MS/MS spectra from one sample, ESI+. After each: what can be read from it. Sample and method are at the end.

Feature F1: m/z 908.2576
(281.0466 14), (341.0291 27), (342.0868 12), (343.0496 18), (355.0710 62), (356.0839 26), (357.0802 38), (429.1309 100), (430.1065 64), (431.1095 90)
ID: Reads as siloxane background ion. This scan alone may not settle the call. Observed at 1444 s.

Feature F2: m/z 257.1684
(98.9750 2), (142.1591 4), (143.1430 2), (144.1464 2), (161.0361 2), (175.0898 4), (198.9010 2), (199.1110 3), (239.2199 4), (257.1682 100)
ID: By mass alone: 143.1430 C9H19O+, 142.1591 C9H20N+. Observed at 224 s.

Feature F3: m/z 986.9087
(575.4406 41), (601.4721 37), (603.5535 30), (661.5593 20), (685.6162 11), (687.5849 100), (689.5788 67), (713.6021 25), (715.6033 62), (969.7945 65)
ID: Best ion formula, uncertain: C63H120NO6+. Much of the strong signal is not assigned to this ion. Observed at 1760 s.

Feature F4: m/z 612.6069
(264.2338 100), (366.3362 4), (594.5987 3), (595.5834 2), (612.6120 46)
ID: Ion formula C42H78NO+; adduct and structure open. This ion alone may not settle the call. Observed at 1463 s.

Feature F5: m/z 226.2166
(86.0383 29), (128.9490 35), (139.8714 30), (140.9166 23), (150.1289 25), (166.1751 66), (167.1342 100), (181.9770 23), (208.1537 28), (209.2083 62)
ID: Unassigned. Observed at 26 s.

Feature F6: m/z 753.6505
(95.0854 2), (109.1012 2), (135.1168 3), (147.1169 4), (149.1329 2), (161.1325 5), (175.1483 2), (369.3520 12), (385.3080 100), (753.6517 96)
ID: A weak lead: CE 24:3, C51H86O2, [M+Na]+. Observed at 1764 s.
Fragment ions: 161.1325: C12H17+; 369.3520: C27H45+; 385.3080: C24H42NaO2+; 753.6517: C51H86NaO2+ precursor

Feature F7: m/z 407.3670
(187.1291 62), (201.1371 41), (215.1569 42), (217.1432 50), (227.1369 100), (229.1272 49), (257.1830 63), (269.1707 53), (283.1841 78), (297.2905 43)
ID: Best ion formula, uncertain: C30H47+. This ion alone may not settle the call. Much of the strong signal is not assigned to this ion. Observed at 766 s.

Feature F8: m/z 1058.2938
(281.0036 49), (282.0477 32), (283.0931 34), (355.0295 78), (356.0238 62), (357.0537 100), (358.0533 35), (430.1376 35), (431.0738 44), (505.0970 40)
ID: Reads as siloxane background ion. This scan alone may not settle the call. Observed at 1500 s.

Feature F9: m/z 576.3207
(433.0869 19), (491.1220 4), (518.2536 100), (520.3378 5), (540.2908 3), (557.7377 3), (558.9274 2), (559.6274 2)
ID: Tentative formulas, best first: C28H52NO7P2+, score 0.12. Observed at 453 s.

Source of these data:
Organism: Homo sapiens
Mass spectrometer: LTQ Orbitrap Velos
Run details: material: cultured cells (lipid extract); time: 48 h post infection; method: positive ion mode lipidomics, LC-MS/MS; treatment: Zika virus infection; strain: Huh7 cell line
Dataset: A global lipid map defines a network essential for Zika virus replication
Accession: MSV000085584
